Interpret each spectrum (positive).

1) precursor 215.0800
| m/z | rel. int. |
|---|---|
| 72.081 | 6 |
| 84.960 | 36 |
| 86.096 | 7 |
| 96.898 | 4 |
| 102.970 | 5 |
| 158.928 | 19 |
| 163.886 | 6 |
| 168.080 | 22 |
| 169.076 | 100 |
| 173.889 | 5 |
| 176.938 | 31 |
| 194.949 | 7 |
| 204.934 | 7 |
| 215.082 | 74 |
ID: Ion formula probably C12H11N2O2+. RT 1.9 min.

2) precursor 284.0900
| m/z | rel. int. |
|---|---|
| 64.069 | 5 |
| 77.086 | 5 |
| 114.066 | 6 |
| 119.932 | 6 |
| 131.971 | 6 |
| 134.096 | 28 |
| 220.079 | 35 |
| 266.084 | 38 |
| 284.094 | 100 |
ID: Fragments with one fitting formula: 134.096 C9H12N+, 114.066 C4H8N3O+. RT 2.0 min.

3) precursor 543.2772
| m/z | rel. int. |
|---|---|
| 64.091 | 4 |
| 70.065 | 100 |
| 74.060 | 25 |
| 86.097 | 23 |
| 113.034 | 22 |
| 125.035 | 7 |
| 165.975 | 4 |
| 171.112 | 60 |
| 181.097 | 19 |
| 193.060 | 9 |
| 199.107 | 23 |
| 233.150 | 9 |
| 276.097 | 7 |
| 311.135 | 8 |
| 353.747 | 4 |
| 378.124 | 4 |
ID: Fragments with one fitting formula: 125.035 C5H5N2O2+, 113.034 C4H5N2O2+, 86.097 C5H12N+, 74.060 C3H8NO+, 70.065 C4H8N+. Possible markers: 86.097 (leucine or isoleucine immonium), 70.065 (proline immonium). RT 2.0 min.

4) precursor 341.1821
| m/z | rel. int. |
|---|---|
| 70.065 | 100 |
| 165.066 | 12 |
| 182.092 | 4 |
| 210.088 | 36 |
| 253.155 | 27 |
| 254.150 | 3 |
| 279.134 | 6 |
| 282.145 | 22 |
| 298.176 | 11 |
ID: Formula candidates: C15H25N4O5+ 0.57. If right, neutral C15H24N4O5, [M+H]+. Under C15H25N4O5+: fragments: 298.176 C14H24N3O4+, 282.145 C13H20N3O4+, 279.134 C14H19N2O4+, 253.155 C13H21N2O3+, 210.088 C9H12N3O3+, 182.092 C8H12N3O2+, 165.066 C8H9N2O2+, 70.065 C4H8N+. Mass differences fit HNCO to 298.176. RT 2.0 min.

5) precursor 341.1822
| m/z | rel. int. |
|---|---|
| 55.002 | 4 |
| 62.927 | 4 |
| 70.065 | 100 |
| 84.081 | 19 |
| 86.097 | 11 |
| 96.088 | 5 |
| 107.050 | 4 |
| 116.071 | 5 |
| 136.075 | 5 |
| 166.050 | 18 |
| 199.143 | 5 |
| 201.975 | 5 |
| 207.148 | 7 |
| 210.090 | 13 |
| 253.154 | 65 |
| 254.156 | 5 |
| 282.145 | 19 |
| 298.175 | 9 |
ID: Formula candidates: C15H25N4O5+ 0.22. Fragments with one fitting formula: 86.097 C5H12N+, 84.081 C5H10N+, 70.065 C4H8N+. Possible markers: 84.081 (lysine or pipecolate immonium), 70.065 (proline immonium). RT 2.6 min.

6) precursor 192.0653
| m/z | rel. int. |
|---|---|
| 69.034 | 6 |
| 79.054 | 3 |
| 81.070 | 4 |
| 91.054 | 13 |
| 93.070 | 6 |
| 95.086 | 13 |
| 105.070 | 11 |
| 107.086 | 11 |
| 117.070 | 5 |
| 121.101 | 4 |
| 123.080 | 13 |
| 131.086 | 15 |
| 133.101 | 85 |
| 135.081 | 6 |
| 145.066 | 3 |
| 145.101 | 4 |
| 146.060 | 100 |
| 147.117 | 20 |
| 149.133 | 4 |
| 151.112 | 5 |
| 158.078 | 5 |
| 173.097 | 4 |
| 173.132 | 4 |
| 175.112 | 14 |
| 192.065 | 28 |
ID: C10H10NO3+; most likely C10H9NO3 as [M+H]+. No structure assigned. RT 2.6 min.

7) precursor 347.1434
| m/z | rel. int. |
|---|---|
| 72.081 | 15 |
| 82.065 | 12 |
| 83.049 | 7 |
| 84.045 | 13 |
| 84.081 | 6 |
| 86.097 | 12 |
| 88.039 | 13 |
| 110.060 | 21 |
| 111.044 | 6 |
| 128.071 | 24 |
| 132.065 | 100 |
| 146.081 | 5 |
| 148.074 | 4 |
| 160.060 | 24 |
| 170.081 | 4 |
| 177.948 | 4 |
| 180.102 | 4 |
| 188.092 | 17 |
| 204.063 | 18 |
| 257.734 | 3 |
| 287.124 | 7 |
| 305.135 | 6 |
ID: Formula candidates: C14H23N2O8+ 0.23. Fragments with one fitting formula: 132.065 C5H10NO3+, 128.071 C6H10NO2+, 111.044 C6H7O2+, 110.060 C6H8NO+, 88.039 C3H6NO2+, 86.097 C5H12N+, 84.081 C5H10N+, 84.045 C4H6NO+, 83.049 C5H7O+, 82.065 C5H8N+, 72.081 C4H10N+. RT 2.8 min.

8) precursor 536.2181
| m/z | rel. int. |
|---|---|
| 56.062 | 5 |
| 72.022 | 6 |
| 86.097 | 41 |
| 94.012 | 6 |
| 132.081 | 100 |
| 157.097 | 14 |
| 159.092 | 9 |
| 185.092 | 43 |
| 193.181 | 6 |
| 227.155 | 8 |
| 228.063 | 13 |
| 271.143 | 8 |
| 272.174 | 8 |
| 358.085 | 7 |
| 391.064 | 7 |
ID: Fragments with one fitting formula: 159.092 C10H11N2+, 132.081 C9H10N+, 86.097 C5H12N+. Possible markers: 86.097 (leucine or isoleucine immonium). RT 2.9 min.

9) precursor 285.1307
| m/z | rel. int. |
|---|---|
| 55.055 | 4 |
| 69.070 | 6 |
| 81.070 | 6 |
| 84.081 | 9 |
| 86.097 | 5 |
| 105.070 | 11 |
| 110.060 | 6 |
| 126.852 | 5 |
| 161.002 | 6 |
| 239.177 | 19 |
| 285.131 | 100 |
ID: Fragments with one fitting formula: 105.070 C8H9+, 86.097 C5H12N+, 84.081 C5H10N+, 81.070 C6H9+, 69.070 C5H9+, 55.055 C4H7+. Possible markers: 86.097 (leucine or isoleucine immonium), 84.081 (lysine or pipecolate immonium). RT 2.9 min.

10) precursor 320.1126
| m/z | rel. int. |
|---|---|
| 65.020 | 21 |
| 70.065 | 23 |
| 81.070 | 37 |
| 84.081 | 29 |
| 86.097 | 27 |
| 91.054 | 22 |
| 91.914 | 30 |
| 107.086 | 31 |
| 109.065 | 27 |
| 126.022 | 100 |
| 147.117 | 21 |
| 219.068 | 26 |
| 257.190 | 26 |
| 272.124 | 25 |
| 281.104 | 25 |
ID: Fragments with one fitting formula: 147.117 C11H15+, 109.065 C7H9O+, 107.086 C8H11+, 91.054 C7H7+, 86.097 C5H12N+, 84.081 C5H10N+, 81.070 C6H9+, 70.065 C4H8N+. Possible markers: 91.054 (benzyl or tropylium), 86.097 (leucine or isoleucine immonium), 84.081 (lysine or pipecolate immonium). RT 3.0 min.

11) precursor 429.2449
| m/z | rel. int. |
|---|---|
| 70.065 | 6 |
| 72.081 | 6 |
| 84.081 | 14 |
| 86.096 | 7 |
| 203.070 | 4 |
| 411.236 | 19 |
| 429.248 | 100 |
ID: Fragments with one fitting formula: 86.096 C5H12N+, 84.081 C5H10N+, 72.081 C4H10N+, 70.065 C4H8N+. Possible markers: 86.096 (leucine or isoleucine immonium), 84.081 (lysine or pipecolate immonium), 70.065 (proline immonium). RT 3.0 min.

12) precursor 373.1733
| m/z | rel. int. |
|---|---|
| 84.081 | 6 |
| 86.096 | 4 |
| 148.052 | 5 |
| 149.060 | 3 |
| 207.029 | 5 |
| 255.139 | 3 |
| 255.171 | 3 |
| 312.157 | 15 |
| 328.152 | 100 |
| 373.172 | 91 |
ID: Ion formula probably C18H26N2NaO5+. Another ion of the same compound would help confirm this. Estimated probability 0.89. RT 3.4 min.
Fragment ions: m/z 84.081 C5H10N+ | m/z 86.096 C5H12N+ | m/z 207.029 C10H7O5+ | m/z 312.157 C17H23NNaO3+ (CH3NO2 lost) | m/z 328.152 C17H23NNaO4+ (CH3NO lost) | m/z 373.172 precursor

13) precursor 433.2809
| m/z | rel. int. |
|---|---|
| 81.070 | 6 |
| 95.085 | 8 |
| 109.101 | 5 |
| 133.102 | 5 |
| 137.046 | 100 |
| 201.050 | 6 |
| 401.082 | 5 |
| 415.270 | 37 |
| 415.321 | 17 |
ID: Ion formula probably C23H37N4O4+. Estimated probability 0.66. RT 5.2 min.
Fragment ions: m/z 81.070 C6H9+ | m/z 95.085 C7H11+ | m/z 109.101 C8H13+ | m/z 133.102 C10H13+ | m/z 137.046 C5H5N4O+ | m/z 415.270 C23H35N4O3+ (H2O lost)

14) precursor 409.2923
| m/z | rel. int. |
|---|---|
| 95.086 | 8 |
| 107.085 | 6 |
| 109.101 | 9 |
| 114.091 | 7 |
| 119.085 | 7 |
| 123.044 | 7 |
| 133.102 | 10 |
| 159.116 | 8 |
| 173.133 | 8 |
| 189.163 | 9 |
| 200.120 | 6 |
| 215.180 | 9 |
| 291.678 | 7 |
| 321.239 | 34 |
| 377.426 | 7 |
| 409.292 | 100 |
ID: Fragments with one fitting formula: 173.133 C13H17+, 133.102 C10H13+, 123.044 C7H7O2+, 114.091 C6H12NO+, 109.101 C8H13+, 107.085 C8H11+, 95.086 C7H11+. RT 6.6 min.

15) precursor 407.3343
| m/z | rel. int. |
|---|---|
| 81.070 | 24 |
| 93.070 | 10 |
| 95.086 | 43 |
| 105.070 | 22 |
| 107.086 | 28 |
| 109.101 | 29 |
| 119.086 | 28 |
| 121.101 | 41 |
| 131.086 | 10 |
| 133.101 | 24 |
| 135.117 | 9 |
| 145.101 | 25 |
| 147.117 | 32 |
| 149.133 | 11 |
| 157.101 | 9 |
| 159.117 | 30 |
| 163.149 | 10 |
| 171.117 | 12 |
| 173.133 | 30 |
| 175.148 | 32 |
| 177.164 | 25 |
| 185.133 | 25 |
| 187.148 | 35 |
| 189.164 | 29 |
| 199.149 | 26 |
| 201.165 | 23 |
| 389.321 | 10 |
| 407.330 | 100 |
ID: Formula candidates: C26H47OS+ 0.51. Under C26H47OS+: main product ions: 201.165 C15H21+, 199.149 C15H19+, 189.164 C14H21+, 187.148 C14H19+, 185.133 C14H17+, 177.164 C13H21+, 175.148 C13H19+, 173.133 C13H17+, 171.117 C13H15+, 163.149 C12H19+, 159.117 C12H15+, 157.101 C12H13+, 149.133 C11H17+, 147.117 C11H15+, 145.101 C11H13+, 135.117 C10H15+, 133.101 C10H13+, 131.086 C10H11+, 121.101 C9H13+, 119.086 C9H11+, 109.101 C8H13+, 107.086 C8H11+, 105.070 C8H9+, 95.086 C7H11+, 93.070 C7H9+, 81.070 C6H9+. RT 6.8 min.

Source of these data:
Source: Mus musculus
Mass spectrometer: Q Exactive
Run details: time: day -1; material: feces; latitude and longitude as deposited: 40.10 N, 107.25 W; method: C18 reverse phase, positive mode, Q Exactive; setting: chronic disruption of rhythms; social defeat: SD; strain: C57BL/6N; treatment: heat-killed Mycobacterium vaccae immunization (vs vehicle)
Title: ONR Primary - Stool
